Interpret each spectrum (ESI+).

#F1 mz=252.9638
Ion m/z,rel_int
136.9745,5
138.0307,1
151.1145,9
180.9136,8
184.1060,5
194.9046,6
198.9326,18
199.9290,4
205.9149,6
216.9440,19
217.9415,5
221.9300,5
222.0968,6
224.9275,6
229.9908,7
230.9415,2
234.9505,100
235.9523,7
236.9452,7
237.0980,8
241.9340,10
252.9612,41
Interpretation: Likely inorganic or metal-containing ion. A better scan would help confirm this. RT = 5.0 min

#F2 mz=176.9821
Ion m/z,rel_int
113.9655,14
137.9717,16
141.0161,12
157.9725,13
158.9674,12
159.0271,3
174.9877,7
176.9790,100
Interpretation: Likely inorganic or metal-containing ion. A better scan would help confirm this. RT = 5.0 min

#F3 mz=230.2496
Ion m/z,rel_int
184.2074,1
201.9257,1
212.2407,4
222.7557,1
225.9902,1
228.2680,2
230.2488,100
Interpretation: Ion formula probably C14H32NO+. A better scan would help confirm this. RT = 5.0 min

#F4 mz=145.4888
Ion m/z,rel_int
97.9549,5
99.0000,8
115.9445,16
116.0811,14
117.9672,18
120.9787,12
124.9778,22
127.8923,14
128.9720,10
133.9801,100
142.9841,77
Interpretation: Likely inorganic or metal-containing ion. RT = 5.2 min

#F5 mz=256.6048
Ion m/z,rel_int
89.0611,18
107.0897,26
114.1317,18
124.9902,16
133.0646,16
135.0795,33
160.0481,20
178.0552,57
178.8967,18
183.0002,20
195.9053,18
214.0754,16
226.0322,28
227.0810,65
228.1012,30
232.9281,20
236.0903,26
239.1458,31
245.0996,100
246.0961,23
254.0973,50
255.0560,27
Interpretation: No confident match or formula. RT = 5.2 min

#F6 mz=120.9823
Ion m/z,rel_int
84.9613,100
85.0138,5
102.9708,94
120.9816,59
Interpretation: Likely inorganic or metal-containing ion. A better scan would help confirm this. RT = 5.0 min

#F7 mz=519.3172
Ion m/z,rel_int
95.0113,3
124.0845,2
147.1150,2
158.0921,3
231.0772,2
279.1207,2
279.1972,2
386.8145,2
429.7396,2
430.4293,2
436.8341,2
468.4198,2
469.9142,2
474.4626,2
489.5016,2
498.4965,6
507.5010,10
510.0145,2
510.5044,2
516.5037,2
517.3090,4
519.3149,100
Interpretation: The ion is C24H48NaO10+. Another ion of the same compound would help confirm this. RT = 5.0 min

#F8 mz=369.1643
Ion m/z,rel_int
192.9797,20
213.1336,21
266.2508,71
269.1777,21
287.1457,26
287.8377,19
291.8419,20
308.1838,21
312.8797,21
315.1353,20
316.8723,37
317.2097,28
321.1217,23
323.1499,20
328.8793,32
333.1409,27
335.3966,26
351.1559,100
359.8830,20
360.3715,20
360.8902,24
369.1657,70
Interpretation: Mass differences fit H2O to 351.1559, 2 H2O to 333.1409, 3 H2O to 315.1353. RT = 5.0 min

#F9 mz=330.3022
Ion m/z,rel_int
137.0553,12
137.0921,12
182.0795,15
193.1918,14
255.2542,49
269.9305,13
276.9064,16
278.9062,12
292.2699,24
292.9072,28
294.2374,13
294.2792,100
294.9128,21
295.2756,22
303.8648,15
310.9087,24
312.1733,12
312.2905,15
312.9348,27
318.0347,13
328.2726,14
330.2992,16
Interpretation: Ion formula probably C19H40NO3+. Much of the strong signal is not assigned to this ion. RT = 5.1 min

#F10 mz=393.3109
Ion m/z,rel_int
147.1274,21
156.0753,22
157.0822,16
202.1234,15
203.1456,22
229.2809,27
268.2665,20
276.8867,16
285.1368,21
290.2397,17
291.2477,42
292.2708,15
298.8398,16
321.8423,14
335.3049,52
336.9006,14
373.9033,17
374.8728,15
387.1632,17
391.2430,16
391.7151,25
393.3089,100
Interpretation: Ion formula probably C21H42N2NaO3+. A better scan would help confirm this. RT = 5.3 min

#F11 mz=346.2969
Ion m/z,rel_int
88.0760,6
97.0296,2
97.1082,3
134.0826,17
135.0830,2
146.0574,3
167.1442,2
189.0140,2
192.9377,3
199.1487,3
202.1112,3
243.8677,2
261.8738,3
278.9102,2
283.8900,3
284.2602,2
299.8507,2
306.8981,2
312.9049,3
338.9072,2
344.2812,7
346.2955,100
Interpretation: Ion formula probably C19H40NO4+. A better scan would help confirm this. RT = 5.0 min

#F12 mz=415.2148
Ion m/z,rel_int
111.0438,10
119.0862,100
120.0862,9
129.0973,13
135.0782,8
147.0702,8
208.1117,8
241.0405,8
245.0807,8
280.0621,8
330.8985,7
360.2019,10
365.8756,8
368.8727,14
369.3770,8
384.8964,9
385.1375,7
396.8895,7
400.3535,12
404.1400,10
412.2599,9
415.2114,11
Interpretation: C24H31O6+; most likely C24H30O6 as [M+H]+. No structure assigned. A better scan would help confirm this. RT = 5.2 min.
Fragment ions: 111.0438 C6H7O2+ | 119.0862 C9H11+ | 245.0807 C14H13O4+ | 415.2114 C24H31O6+ (precursor)

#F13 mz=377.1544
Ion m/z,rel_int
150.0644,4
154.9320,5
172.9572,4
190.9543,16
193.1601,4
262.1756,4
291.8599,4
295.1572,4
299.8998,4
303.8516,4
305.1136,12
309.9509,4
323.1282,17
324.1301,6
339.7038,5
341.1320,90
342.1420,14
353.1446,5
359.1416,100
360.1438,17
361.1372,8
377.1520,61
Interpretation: Ion formula probably C22H21N2O4+. A better scan would help confirm this. RT = 5.4 min.
Structure candidates for C22H20N2O4 [M+H]+, most likely first: 2,5-bis(4-methylanilino)terephthalic acid, Cc1ccc(Nc2cc(C(=O)O)c(Nc3ccc(C)cc3)cc2C(=O)O)cc1 (0.24) | 2,5-bis(2-methylanilino)terephthalic acid, Cc1ccccc1Nc1cc(C(=O)O)c(Nc2ccccc2C)cc1C(=O)O (0.06) | something else (0.70)
Fragment ions: 323.1282 C20H19O4+ loss of C2H2N2 | 341.1320 C22H17N2O2+ loss of 2 H2O | 359.1416 C22H19N2O3+ loss of H2O | 377.1520 C22H21N2O4+ (precursor)

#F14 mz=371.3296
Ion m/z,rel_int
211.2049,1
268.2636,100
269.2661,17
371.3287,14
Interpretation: Ion formula probably C21H43N2O3+. RT = 5.2 min.
Fragment ions: 268.2636 C17H34NO+ | 371.3287 C21H43N2O3+ (precursor)

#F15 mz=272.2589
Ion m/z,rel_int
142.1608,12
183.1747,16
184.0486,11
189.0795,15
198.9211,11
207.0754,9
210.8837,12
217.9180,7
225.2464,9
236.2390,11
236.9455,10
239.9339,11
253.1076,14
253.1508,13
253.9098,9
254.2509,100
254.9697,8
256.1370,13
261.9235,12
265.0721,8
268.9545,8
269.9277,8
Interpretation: Ion formula probably C16H34NO2+. RT = 4.9 min.
Fragment ions: 142.1608 C9H20N+ | 183.1747 C12H23O+ loss of C4H11NO | 236.2390 C16H30N+ loss of 2 H2O | 254.2509 C16H32NO+ loss of H2O

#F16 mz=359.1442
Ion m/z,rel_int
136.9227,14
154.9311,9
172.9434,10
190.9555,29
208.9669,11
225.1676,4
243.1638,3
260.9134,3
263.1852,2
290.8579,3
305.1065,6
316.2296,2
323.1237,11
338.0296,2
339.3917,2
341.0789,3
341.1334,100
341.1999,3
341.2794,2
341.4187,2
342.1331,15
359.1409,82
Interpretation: Mass differences fit H2O to 341.1334, 2 H2O to 323.1237. RT = 5.4 min

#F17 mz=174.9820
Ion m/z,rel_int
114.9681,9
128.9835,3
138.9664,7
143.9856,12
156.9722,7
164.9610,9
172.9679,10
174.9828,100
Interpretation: Likely inorganic or metal-containing ion. A better scan would help confirm this. RT = 5.0 min

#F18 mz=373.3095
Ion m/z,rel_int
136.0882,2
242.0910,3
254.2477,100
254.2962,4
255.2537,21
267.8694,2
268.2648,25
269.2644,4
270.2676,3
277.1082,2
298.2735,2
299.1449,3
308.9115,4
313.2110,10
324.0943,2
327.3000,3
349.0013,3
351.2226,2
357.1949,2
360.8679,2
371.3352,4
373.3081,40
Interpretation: [M+H]+ of C20H40N2O4; a weak lead is CCCCCCCCCCCCCC(=O)NCCN(CCO)CC(=O)O or something close to it. Likely class: Carboxylic acids and derivatives. RT = 5.1 min.
Structure candidates for C20H40N2O4 [M+H]+, most likely first: CCCCCCCCCCCCCC(=O)NCCN(CCO)CC(=O)O (0.64) | something else (0.36)
Fragment ions: 254.2477 C16H32NO+ | 268.2648 C17H34NO+ | 373.3081 C20H41N2O4+ (precursor)

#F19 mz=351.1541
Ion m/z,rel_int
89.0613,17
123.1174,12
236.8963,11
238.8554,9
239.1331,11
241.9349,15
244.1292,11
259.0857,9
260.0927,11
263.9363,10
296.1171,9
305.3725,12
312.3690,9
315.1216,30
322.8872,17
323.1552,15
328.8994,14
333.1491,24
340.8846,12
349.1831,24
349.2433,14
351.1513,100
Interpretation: Mass differences fit C3H9NO2 to 260.0927. Low-mass fragments fit 89.0613 C4H9O2+. RT = 4.9 min

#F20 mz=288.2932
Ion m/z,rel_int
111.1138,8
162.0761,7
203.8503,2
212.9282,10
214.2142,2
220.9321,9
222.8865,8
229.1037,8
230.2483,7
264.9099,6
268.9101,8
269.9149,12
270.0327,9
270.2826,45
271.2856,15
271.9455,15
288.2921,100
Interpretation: Ion formula probably C17H38NO2+. A better scan would help confirm this. RT = 5.0 min

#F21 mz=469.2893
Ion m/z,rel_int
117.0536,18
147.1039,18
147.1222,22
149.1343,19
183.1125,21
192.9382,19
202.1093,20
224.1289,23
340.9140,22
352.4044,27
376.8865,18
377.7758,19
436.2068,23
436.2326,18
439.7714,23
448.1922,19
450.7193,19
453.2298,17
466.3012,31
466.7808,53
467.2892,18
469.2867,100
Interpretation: Low-mass fragments fit 149.1343 C11H17+, 117.0536 C5H9O3+. RT = 5.2 min

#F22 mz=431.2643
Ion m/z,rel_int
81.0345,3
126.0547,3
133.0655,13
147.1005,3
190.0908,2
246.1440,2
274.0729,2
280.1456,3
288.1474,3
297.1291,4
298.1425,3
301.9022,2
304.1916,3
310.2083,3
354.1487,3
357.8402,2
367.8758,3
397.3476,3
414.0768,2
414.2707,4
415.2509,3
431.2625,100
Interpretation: Ion formula probably C20H40NaO8+. Another ion of the same compound would help confirm this. RT = 4.9 min

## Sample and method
Sample origin: Homo sapiens
Acquired on: maXis
Preparation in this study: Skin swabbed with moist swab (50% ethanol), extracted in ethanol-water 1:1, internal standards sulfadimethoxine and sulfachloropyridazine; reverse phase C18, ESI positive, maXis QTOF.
Clinical group: healthy
Extract: ethanol-water 1:1
Method: C18 reverse phase, ESI positive, maXis
Material: facial skin swab
Title: Shiseido skin samples
Accession: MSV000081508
